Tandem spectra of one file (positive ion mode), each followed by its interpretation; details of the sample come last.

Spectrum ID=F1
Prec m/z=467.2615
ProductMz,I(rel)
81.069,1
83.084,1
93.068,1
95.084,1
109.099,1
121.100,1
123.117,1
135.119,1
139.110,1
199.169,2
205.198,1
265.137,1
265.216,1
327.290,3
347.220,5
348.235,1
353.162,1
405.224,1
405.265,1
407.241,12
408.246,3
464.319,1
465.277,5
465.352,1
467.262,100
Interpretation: Fragments with one fitting formula: 121.100 C9H13+, 81.069 C6H9+. Formula: undetermined. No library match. RT = 297 s

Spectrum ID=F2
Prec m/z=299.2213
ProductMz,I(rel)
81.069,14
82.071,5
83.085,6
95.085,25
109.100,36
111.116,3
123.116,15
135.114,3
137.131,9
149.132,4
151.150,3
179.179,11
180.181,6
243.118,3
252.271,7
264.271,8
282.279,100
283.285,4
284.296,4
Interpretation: Ion C17H31O4+, likely [M+H]+ of C17H30O4; structure open. RT = 300 s

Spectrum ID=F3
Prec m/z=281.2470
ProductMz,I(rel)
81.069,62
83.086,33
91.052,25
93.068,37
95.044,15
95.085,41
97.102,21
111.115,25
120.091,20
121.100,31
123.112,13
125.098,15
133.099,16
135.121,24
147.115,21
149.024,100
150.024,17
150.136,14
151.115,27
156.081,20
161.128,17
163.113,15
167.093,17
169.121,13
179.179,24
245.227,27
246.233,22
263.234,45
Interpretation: Ion formula C18H33O2+; adduct and structure open. Some main peaks are unassigned, so the spectrum may be mixed. RT = 302 s

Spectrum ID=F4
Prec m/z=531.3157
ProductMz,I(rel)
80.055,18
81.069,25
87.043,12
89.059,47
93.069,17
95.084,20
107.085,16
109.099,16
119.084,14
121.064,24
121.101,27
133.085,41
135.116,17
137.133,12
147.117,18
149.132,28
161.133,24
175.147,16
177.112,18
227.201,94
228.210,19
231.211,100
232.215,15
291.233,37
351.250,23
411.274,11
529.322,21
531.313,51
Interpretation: Neutral losses: C6H12O6 to 351.250. Ion C27H47O10+, likely [M+H]+ of C27H46O10; structure open. This scan alone may not settle the call. RT = 303 s

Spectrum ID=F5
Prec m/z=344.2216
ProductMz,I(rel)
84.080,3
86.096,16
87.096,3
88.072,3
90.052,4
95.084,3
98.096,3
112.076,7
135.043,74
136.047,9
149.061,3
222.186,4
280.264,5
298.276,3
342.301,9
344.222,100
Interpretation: [M+H]+ of C21H29NO3; a weak lead is Piperolein B, O=C(CCCCCCC=Cc1ccc2c(c1)OCO2)N1CCCCC1 or something close to it. This scan alone may not settle the call. RT = 304 s.
Ranked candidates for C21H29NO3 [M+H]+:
  Piperolein B, O=C(CCCCCCC=Cc1ccc2c(c1)OCO2)N1CCCCC1 (0.35)
  O=C(CCCCCCCC=Cc1ccc2c(c1)OCO2)N1CCCC1 (0.04)
  other (0.61)

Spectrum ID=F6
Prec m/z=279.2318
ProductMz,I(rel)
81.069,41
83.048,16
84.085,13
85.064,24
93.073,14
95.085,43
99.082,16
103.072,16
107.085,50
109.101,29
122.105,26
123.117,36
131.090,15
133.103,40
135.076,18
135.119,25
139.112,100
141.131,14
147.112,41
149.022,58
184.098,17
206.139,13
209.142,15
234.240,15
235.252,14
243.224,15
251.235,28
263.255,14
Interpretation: Neutral losses: CO to 251.235. Fragments with one fitting formula: 107.085 C8H11+, 95.085 C7H11+, 83.048 C5H7O+. Formula: undetermined. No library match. RT = 313 s

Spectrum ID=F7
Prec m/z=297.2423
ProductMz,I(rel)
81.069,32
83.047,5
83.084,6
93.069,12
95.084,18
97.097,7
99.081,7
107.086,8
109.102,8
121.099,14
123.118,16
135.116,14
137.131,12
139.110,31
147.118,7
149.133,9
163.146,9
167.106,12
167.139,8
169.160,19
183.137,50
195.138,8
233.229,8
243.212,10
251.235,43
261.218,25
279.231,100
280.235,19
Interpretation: Neutral losses: H2O to 279.231, CH2O2 to 251.235. Ion C18H33O3+, likely [M+H]+ of C18H32O3; structure open. RT = 313 s

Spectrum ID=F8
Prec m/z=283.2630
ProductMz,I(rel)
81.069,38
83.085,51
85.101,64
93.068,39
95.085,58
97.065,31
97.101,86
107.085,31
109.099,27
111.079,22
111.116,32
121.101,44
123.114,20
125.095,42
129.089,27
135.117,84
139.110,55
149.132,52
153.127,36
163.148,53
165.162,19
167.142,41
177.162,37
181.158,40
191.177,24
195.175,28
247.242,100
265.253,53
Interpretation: Neutral losses: 2 H2O to 247.242. Ion formula C18H35O2+; adduct and structure open. RT = 315 s

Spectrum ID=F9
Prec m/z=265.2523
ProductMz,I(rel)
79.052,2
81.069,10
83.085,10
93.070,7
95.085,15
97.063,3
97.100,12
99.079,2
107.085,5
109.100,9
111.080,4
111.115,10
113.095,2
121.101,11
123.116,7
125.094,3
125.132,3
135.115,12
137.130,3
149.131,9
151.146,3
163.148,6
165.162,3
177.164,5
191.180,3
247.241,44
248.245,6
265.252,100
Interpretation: Neutral losses: H2O to 247.241. Ion formula C18H33O+; adduct and structure open. Likely class: Fatty Acyls. RT = 322 s

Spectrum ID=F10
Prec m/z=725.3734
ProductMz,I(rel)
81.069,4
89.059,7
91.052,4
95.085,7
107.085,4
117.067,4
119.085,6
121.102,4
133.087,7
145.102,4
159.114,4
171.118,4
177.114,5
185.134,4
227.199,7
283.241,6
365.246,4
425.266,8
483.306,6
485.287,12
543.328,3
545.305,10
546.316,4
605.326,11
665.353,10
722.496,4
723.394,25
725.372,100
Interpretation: Tentative composition C37H57O14+. RT = 324 s

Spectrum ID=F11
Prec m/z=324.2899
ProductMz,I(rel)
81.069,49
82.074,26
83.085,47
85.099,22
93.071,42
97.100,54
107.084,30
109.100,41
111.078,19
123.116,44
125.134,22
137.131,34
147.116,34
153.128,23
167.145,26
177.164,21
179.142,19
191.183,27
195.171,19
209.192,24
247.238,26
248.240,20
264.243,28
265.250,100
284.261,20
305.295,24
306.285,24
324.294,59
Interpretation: Tentative composition C20H38NO2+. RT = 325 s

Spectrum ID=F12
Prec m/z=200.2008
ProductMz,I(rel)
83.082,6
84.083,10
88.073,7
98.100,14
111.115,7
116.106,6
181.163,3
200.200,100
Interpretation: Ion C12H26NO+, likely [M+H]+ of C12H25NO; structure open. RT = 328 s

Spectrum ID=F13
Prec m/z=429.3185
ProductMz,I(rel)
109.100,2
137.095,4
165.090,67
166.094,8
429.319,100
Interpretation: [M+Na]+ of C22H46O6; a weak lead is Laureth-5, CCCCCCCCCCCCOCCOCCOCCOCCOCCO or something close to it. Likely class: Organooxygen compounds. Another ion of the same compound would help confirm this. RT = 330 s

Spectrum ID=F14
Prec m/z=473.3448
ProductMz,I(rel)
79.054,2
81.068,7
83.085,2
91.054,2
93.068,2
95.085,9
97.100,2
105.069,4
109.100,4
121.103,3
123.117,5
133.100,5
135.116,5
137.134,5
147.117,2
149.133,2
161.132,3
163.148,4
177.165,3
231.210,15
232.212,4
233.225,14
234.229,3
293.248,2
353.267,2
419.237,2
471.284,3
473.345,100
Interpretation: Ion C24H50NaO7+, likely [M+Na]+ of C24H50O7; structure open. Likely class: Organooxygen compounds. Another ion of the same compound would help confirm this. RT = 331 s

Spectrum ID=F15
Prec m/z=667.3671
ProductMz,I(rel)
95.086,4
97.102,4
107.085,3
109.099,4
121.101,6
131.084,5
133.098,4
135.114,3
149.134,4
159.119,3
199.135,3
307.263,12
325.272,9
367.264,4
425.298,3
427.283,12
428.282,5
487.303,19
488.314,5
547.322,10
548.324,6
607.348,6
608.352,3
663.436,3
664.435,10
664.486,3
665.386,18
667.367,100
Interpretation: Fragments with one fitting formula: 121.101 C9H13+, 107.085 C8H11+. Formula: undetermined. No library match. RT = 337 s

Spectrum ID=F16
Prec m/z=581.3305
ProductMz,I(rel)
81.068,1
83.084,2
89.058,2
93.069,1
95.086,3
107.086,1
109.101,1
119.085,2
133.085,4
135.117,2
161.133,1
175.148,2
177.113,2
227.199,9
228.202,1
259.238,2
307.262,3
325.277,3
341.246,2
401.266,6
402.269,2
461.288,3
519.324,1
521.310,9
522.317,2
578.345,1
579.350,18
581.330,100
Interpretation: Neutral losses: C6H12O6 to 401.266. Fragments with one fitting formula: 133.085 C6H13O3+, 119.085 C9H11+, 109.101 C8H13+, 93.069 C7H9+. Formula: undetermined. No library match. RT = 339 s

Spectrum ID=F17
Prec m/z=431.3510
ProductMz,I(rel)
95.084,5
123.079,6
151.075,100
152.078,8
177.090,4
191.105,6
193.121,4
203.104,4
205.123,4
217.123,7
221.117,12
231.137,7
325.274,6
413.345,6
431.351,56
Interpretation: Ion C28H47O3+, likely [M+H]+ of C28H46O3; structure open. Likely class: Prenol lipids. RT = 342 s.
Ranked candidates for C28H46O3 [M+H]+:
  Cc1c(O)cc2c(c1C)OC(C)(C(=O)CCC(C)CCCC(C)CCCC(C)C)CC2 (in silico) (0.08)
  Cc1c(O)cc2c(c1C)OC(C)(CCCC(C)CCCC(C)CCCC(C)C)CC2=O (0.04)
  other (0.88)

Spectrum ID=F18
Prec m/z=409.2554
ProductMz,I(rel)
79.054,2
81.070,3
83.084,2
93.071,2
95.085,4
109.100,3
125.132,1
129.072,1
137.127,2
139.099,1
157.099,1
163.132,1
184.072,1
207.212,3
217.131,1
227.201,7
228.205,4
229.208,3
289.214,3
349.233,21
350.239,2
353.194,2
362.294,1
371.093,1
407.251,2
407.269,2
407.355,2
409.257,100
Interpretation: Neutral losses: C2H4O2 to 349.233. Fragments with one fitting formula: 163.132 C8H19O3+, 109.100 C8H13+, 95.085 C7H11+, 81.070 C6H9+. Formula: undetermined. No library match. RT = 344 s

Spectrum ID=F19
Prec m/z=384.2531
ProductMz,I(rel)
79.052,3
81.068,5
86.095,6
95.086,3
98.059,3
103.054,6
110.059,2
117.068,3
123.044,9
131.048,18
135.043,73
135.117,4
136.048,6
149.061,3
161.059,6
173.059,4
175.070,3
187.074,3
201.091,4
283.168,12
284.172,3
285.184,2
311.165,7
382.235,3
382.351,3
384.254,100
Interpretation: Fragments with one fitting formula: 123.044 C7H7O2+, 103.054 C8H7+. Candidate ion formulas, none certain: C24H34NO3+ 0.82. If right, neutral C24H33NO3, [M+H]+. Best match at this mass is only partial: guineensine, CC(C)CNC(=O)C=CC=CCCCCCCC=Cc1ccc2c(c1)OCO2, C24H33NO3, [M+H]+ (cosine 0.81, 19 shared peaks). RT = 345 s

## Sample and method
Organism or sample type: Homo sapiens
Mass spectrometer: maXis
Method: maXis QTOF LC-MS
Dataset: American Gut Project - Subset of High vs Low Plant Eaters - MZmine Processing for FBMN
